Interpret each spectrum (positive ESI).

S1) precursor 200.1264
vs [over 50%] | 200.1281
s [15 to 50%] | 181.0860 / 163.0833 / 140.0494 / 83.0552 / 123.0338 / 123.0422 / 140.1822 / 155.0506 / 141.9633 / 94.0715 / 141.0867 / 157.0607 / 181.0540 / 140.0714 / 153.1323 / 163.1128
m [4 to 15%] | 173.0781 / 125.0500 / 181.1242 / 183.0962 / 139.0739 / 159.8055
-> Best ion formula, uncertain: C10H18NO3+. This ion alone may not settle the call. Some main peaks are unassigned, so the spectrum may be mixed. It comes off at 1.6 min.

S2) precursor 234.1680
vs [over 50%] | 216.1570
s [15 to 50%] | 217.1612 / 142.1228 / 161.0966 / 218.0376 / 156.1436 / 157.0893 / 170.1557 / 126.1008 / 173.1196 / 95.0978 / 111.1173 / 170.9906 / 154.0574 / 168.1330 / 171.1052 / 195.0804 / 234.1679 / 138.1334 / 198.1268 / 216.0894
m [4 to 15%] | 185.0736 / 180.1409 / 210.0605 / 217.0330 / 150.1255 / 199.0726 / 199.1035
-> Losses from the precursor: H2O to 216.1570. By mass alone: 111.1173 C8H15+. It comes off at 2.1 min.

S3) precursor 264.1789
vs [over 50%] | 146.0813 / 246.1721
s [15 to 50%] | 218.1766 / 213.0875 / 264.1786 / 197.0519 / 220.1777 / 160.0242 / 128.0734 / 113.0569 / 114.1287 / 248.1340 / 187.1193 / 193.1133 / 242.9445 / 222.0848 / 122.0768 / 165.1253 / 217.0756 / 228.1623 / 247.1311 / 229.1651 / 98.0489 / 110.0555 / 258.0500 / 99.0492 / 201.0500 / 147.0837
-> By mass alone: 114.1287 C7H16N+. Ranked ion formulas (unconfirmed): C12H26NO5+, score 0.50. It comes off at 2.1 min.

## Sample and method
MS platform: maXis
Run type: blank
Method: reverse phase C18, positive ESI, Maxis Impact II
Project: Lululemon clothes study
